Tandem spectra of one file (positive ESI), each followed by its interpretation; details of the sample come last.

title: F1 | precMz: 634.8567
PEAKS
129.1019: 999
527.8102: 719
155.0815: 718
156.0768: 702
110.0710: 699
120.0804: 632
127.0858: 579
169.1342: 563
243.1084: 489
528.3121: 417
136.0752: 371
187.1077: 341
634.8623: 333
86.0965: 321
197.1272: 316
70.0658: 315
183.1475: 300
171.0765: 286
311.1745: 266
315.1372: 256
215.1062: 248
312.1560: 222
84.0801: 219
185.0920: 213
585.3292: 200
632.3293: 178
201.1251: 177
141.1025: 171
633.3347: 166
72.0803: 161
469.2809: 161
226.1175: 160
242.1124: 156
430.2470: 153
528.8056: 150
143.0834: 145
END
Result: Fragments with one fitting formula: 141.1025 C7H13N2O+, 120.0804 C8H10N+, 86.0965 C5H12N+, 84.0801 C5H10N+, 72.0803 C4H10N+, 70.0658 C4H8N+. No formula scored well. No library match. RT = 228 s

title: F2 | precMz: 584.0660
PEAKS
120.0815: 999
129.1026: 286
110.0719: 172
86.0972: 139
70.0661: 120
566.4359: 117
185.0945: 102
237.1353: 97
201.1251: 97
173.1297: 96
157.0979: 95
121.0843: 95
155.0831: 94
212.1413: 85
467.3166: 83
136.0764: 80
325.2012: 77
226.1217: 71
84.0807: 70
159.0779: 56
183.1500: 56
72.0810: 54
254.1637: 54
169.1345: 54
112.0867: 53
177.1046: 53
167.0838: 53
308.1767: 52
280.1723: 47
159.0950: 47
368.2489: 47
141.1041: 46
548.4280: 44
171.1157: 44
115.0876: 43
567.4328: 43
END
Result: Fragments with one fitting formula: 129.1026 C6H13N2O+, 86.0972 C5H12N+, 84.0807 C5H10N+, 72.0810 C4H10N+, 70.0661 C4H8N+. No formula scored well. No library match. RT = 229 s

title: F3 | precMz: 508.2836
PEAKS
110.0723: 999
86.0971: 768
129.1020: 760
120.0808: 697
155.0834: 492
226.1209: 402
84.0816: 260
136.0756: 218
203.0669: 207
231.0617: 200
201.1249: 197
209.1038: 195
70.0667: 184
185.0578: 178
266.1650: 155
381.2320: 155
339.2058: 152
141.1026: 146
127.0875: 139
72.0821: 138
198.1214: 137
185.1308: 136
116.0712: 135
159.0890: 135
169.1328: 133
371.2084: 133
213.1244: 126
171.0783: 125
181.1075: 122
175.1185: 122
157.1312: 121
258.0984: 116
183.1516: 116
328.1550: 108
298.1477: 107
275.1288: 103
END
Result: Fragments with one fitting formula: 86.0971 C5H12N+, 84.0816 C5H10N+. Tentative formulas, best first: C26H42N3O5S+ (score 0.08, explains 86%). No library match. RT = 230 s

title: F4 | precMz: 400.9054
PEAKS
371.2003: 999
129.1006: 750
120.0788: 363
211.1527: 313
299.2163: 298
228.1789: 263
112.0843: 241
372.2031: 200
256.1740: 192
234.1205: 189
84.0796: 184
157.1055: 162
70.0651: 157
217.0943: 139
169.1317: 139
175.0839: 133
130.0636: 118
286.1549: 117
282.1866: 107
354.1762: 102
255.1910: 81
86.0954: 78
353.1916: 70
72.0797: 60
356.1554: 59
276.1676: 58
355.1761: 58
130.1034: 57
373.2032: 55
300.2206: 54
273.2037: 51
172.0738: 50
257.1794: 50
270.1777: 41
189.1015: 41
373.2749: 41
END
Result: Fragments with one fitting formula: 86.0954 C5H12N+, 84.0796 C5H10N+, 72.0797 C4H10N+, 70.0651 C4H8N+. No formula scored well. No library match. RT = 231 s

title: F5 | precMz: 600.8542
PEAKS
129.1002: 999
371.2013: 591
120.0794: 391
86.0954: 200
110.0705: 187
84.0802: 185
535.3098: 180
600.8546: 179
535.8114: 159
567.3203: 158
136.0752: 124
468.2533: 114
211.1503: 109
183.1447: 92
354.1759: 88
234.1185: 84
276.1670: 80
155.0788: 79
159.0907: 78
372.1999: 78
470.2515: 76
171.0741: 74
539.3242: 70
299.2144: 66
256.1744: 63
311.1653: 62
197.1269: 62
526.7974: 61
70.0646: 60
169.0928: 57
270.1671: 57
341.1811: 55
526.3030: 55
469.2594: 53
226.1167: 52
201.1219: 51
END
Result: Fragments with one fitting formula: 86.0954 C5H12N+, 84.0802 C5H10N+, 70.0646 C4H8N+. No formula scored well. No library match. RT = 231 s

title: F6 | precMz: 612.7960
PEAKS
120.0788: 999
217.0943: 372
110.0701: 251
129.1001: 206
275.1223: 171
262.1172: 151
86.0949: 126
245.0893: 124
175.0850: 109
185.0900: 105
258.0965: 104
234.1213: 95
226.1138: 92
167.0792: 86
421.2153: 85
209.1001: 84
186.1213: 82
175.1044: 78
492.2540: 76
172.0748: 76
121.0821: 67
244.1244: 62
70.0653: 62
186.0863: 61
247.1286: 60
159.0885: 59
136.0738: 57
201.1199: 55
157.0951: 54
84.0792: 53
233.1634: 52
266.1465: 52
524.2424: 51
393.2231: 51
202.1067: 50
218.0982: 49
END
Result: Fragments with one fitting formula: 86.0949 C5H12N+, 84.0792 C5H10N+, 70.0653 C4H8N+. No formula scored well. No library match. RT = 232 s

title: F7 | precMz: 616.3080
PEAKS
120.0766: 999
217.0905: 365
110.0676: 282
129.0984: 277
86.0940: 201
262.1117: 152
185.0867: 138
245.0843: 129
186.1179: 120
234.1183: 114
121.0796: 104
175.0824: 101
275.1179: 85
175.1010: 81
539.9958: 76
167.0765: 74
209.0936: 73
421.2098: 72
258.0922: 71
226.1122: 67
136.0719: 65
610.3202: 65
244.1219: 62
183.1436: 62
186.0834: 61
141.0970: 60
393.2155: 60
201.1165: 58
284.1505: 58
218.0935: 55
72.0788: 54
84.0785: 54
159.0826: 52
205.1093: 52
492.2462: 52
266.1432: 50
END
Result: Fragments with one fitting formula: 86.0940 C5H12N+, 84.0785 C5H10N+, 72.0788 C4H10N+. No formula scored well. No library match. RT = 233 s

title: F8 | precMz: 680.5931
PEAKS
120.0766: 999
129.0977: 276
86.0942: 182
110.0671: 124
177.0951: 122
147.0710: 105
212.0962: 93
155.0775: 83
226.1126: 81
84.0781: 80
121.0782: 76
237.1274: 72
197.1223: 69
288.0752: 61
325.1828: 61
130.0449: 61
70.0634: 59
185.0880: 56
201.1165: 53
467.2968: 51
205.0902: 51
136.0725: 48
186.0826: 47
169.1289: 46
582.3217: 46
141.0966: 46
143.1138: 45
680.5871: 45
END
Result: Fragments with one fitting formula: 86.0942 C5H12N+, 70.0634 C4H8N+. No formula scored well. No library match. RT = 233 s

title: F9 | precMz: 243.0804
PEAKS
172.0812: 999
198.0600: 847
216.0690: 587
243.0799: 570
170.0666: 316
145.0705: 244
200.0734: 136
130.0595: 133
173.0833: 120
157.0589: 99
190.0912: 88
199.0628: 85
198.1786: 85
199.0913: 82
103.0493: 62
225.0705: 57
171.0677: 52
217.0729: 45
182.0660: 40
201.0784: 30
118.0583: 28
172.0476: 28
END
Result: Losses from the precursor: HCN to 216.0690, HNCO to 200.0734. No formula scored well. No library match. RT = 233 s

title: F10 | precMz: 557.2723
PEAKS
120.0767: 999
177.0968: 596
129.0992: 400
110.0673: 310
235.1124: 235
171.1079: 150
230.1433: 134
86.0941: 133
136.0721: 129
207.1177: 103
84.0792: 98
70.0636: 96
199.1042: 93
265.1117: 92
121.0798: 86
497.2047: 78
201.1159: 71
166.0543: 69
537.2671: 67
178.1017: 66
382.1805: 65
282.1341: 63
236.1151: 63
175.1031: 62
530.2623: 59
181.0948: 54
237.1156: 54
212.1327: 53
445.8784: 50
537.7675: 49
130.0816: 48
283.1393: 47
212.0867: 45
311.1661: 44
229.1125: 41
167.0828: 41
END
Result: Fragments with one fitting formula: 86.0941 C5H12N+, 84.0792 C5H10N+, 70.0636 C4H8N+. No formula scored well. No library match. RT = 234 s

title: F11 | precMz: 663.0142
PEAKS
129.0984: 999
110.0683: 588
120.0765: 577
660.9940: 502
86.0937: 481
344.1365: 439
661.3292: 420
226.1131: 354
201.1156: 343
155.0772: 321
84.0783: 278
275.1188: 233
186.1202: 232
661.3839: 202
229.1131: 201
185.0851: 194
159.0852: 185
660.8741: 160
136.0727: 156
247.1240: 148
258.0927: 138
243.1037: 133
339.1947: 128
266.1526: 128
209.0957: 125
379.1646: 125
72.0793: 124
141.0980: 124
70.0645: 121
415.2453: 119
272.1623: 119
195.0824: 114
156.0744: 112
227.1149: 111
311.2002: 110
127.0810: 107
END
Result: Fragments with one fitting formula: 72.0793 C4H10N+, 70.0645 C4H8N+. No formula scored well. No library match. RT = 235 s

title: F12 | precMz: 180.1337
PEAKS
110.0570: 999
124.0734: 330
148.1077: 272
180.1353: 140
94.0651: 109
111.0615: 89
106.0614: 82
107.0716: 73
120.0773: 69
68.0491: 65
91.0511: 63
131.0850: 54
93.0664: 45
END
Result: Losses from the precursor: CH4O to 148.1077. No formula scored well. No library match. RT = 236 s

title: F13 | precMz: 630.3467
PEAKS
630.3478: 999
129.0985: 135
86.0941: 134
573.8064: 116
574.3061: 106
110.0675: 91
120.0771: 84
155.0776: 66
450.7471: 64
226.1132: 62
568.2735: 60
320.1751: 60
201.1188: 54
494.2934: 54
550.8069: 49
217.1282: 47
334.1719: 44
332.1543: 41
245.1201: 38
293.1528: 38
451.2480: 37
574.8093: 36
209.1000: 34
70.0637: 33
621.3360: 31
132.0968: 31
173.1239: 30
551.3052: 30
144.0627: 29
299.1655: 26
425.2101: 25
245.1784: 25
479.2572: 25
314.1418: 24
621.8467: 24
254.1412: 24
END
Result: Fragments with one fitting formula: 86.0941 C5H12N+, 70.0637 C4H8N+. No formula scored well. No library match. RT = 236 s

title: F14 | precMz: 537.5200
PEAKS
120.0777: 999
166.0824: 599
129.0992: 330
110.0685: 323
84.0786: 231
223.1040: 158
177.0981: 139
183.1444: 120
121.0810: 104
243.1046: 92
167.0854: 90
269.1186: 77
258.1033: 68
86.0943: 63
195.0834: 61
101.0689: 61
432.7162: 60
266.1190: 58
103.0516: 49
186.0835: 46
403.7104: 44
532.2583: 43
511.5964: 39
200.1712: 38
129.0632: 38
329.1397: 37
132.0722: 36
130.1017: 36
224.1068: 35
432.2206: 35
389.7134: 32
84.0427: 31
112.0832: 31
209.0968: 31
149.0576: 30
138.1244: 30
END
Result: Fragments with one fitting formula: 101.0689 C4H9N2O+, 86.0943 C5H12N+, 84.0786 C5H10N+. No formula scored well. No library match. RT = 237 s

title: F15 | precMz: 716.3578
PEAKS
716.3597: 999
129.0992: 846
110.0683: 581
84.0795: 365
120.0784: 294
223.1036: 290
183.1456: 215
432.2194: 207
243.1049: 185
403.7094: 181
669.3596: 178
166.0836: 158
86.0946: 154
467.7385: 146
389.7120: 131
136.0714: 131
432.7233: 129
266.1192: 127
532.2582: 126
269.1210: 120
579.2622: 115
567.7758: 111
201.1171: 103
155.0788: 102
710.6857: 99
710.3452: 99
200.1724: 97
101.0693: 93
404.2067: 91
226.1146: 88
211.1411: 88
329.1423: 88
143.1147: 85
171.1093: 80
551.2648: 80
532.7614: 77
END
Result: Fragments with one fitting formula: 101.0693 C4H9N2O+, 86.0946 C5H12N+, 84.0795 C5H10N+. No formula scored well. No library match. RT = 238 s

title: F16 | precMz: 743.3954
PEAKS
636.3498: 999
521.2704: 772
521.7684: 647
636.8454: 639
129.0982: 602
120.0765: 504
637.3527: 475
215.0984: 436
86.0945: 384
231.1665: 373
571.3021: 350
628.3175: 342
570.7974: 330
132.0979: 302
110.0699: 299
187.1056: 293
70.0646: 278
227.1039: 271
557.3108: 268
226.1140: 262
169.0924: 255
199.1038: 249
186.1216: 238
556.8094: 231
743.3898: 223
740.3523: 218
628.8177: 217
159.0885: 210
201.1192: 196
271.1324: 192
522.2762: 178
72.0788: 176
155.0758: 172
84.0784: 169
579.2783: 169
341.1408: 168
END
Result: Fragments with one fitting formula: 86.0945 C5H12N+, 84.0784 C5H10N+, 72.0788 C4H10N+, 70.0646 C4H8N+. No formula scored well. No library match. RT = 238 s

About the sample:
Source given for the study: food metagenome
Acquired on: maXis
Study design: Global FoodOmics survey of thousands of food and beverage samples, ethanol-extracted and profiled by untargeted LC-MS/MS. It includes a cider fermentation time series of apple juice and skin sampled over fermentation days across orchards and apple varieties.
Extract: ethanol-water
Material: food
Method: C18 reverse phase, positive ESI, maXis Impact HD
Study: GFOP - Food - Plate1-26;28
Tags: Food, Global FoodOmics, GFOP, Beverage
